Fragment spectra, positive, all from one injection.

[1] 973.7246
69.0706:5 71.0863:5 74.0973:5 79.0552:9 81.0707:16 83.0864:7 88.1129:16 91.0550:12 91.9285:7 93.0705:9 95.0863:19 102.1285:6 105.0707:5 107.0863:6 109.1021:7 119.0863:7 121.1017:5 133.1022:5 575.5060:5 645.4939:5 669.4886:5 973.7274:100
Best ion formula, uncertain: C63H98NaO6+. It comes off at 15.5 min.
Fragment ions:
  69.0706 = C5H9+
  71.0863 = C5H11+
  79.0552 = C6H7+
  81.0707 = C6H9+
  83.0864 = C6H11+
  91.0550 = C7H7+
  93.0705 = C7H9+
  95.0863 = C7H11+
  105.0707 = C8H9+
  107.0863 = C8H11+
  109.1021 = C8H13+
  119.0863 = C9H11+
  121.1017 = C9H13+
  133.1022 = C10H13+
  973.7274 = C63H98NaO6+ (precursor)

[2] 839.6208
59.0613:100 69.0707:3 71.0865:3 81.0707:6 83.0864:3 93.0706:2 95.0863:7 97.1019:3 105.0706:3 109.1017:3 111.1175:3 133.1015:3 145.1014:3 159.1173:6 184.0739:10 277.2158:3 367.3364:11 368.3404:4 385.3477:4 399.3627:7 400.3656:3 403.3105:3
By mass alone: 95.0863 C7H11+, 81.0707 C6H9+, 59.0613 C2H7N2+. It comes off at 15.6 min.

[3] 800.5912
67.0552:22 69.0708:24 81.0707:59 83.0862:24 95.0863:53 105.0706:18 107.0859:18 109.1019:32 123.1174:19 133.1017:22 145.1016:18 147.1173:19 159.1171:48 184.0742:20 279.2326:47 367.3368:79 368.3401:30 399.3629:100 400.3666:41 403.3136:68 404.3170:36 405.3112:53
By mass alone: 133.1017 C10H13+, 123.1174 C9H15+, 109.1019 C8H13+, 107.0859 C8H11+, 105.0706 C8H9+, 95.0863 C7H11+, 83.0862 C6H11+, 81.0707 C6H9+, 69.0708 C5H9+, 67.0552 C5H7+. It comes off at 15.7 min.

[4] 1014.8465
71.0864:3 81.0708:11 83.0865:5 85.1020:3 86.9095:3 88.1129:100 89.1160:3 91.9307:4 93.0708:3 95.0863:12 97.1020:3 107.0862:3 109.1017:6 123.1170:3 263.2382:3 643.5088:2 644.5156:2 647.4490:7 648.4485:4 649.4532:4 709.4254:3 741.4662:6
By mass alone: 109.1017 C8H13+, 95.0863 C7H11+, 88.1129 C5H14N+, 81.0708 C6H9+. It comes off at 15.7 min.

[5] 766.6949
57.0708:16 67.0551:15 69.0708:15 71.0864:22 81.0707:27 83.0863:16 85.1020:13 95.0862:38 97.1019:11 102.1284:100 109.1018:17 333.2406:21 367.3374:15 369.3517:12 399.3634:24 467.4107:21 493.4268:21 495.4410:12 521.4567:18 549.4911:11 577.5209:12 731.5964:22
Best ion formula, uncertain: C47H92NO6+. It comes off at 15.7 min.
Fragment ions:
  57.0708 = C4H9+
  67.0551 = C5H7+
  69.0708 = C5H9+
  71.0864 = C5H11+
  81.0707 = C6H9+
  83.0863 = C6H11+
  85.1020 = C6H13+
  95.0862 = C7H11+
  97.1019 = C7H13+
  109.1018 = C8H13+
  367.3374 = C27H43+
  369.3517 = C27H45+
  399.3634 = C28H47O+
  467.4107 = C29H55O4+
  493.4268 = C31H57O4+
  495.4410 = C31H59O4+
  521.4567 = C33H61O4+
  549.4911 = C35H65O4+
  577.5209 = C37H69O4+

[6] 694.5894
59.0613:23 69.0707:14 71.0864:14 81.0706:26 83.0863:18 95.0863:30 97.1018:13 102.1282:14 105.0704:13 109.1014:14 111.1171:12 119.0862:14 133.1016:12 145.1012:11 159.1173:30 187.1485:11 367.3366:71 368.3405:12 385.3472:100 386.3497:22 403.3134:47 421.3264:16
Best ion formula, uncertain: C43H81ClNO3+. Class: Steroids and steroid derivatives. It comes off at 15.7 min.
Fragment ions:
  69.0707 = C5H9+
  71.0864 = C5H11+
  81.0706 = C6H9+
  83.0863 = C6H11+
  95.0863 = C7H11+
  97.1018 = C7H13+
  105.0704 = C8H9+
  109.1014 = C8H13+
  111.1171 = C8H15+
  119.0862 = C9H11+
  133.1016 = C10H13+
  145.1012 = C11H13+
  159.1173 = C12H15+
  187.1485 = C14H19+
  367.3366 = C27H43+
  421.3264 = C27H46ClO+

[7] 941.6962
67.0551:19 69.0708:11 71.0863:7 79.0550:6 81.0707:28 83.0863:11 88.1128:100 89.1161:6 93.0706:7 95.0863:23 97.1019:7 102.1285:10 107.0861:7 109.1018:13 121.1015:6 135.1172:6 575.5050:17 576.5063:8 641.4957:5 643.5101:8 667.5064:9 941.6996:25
Best ion formula, uncertain: C59H98KO6+. This ion alone may not settle the call. It comes off at 15.8 min.
Fragment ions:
  67.0551 = C5H7+
  69.0708 = C5H9+
  71.0863 = C5H11+
  79.0550 = C6H7+
  81.0707 = C6H9+
  83.0863 = C6H11+
  93.0706 = C7H9+
  95.0863 = C7H11+
  97.1019 = C7H13+
  107.0861 = C8H11+
  109.1018 = C8H13+
  121.1015 = C9H13+
  135.1172 = C10H15+
  575.5050 = C37H67O4+
  667.5064 = C41H72KO4+
  941.6996 = C59H98KO6+ (precursor)

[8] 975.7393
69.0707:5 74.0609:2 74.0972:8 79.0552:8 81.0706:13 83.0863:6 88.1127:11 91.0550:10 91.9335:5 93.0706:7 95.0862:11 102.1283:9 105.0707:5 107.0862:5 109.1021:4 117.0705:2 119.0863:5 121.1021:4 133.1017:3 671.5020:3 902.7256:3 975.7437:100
Best ion formula, uncertain: C63H100NaO6+. It comes off at 15.8 min.
Fragment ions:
  69.0707 = C5H9+
  79.0552 = C6H7+
  81.0706 = C6H9+
  83.0863 = C6H11+
  91.0550 = C7H7+
  93.0706 = C7H9+
  95.0862 = C7H11+
  105.0707 = C8H9+
  107.0862 = C8H11+
  109.1021 = C8H13+
  117.0705 = C9H9+
  119.0863 = C9H11+
  121.1021 = C9H13+
  133.1017 = C10H13+
  975.7437 = C63H100NaO6+ (precursor)

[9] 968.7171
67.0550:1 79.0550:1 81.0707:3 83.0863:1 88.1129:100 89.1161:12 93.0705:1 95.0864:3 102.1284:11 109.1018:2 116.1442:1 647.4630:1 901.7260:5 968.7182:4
By mass alone: 102.1284 C6H16N+, 88.1129 C5H14N+. It comes off at 16.0 min.

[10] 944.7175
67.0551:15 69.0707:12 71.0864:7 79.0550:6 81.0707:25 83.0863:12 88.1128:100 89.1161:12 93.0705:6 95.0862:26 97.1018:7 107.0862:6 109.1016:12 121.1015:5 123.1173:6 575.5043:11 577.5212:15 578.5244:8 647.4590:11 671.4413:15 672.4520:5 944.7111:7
By mass alone: 123.1173 C9H15+, 109.1016 C8H13+, 107.0862 C8H11+, 97.1018 C7H13+, 95.0862 C7H11+, 93.0705 C7H9+, 88.1128 C5H14N+, 83.0863 C6H11+, 81.0707 C6H9+, 79.0550 C6H7+, 71.0864 C5H11+, 69.0707 C5H9+, 67.0551 C5H7+. It comes off at 16.1 min.

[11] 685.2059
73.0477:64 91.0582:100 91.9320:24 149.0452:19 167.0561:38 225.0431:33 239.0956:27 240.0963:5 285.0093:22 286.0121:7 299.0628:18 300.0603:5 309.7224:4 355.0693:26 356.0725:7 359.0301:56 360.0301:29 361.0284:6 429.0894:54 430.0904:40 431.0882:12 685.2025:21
Likely siloxane background ion. It comes off at 16.2 min.

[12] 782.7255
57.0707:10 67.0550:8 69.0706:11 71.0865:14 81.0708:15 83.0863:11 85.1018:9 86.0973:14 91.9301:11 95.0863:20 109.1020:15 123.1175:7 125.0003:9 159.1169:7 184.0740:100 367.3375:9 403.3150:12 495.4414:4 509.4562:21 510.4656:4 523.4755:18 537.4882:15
By mass alone: 123.1175 C9H15+, 109.1020 C8H13+, 95.0863 C7H11+, 86.0973 C5H12N+, 85.1018 C6H13+, 83.0863 C6H11+, 81.0708 C6H9+, 71.0865 C5H11+, 69.0706 C5H9+, 67.0550 C5H7+, 57.0707 C4H9+. It comes off at 16.2 min.

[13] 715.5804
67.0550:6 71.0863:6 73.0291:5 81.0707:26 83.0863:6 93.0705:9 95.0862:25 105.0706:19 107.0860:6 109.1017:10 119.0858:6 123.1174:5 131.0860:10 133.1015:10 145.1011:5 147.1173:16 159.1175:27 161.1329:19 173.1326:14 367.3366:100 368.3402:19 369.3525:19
By mass alone: 159.1175 C12H15+, 123.1174 C9H15+, 109.1017 C8H13+, 107.0860 C8H11+, 105.0706 C8H9+, 95.0862 C7H11+, 93.0705 C7H9+, 83.0863 C6H11+, 81.0707 C6H9+, 73.0291 C3H5O2+, 71.0863 C5H11+, 67.0550 C5H7+. It comes off at 16.2 min.

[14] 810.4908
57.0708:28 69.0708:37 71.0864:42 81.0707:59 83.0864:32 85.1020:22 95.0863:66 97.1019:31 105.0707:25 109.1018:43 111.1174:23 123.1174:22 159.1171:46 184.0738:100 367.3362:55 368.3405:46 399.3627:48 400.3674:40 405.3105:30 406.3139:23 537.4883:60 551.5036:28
By mass alone: 123.1174 C9H15+, 111.1174 C8H15+, 109.1018 C8H13+, 105.0707 C8H9+, 97.1019 C7H13+, 95.0863 C7H11+, 85.1020 C6H13+, 83.0864 C6H11+, 81.0707 C6H9+, 71.0864 C5H11+, 69.0708 C5H9+, 57.0708 C4H9+. It comes off at 16.5 min.

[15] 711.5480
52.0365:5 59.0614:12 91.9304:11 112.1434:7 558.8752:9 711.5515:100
Best ion formula, uncertain: C47H76KO2+. This ion alone may not settle the call. It comes off at 16.7 min.

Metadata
Source: Homo sapiens
Acquired on: Q-Exactive
Preparation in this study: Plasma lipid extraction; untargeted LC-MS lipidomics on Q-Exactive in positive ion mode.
Material: plasma
Method: positive mode LC-MS, Q-Exactive
Clinical group: normal control
Project: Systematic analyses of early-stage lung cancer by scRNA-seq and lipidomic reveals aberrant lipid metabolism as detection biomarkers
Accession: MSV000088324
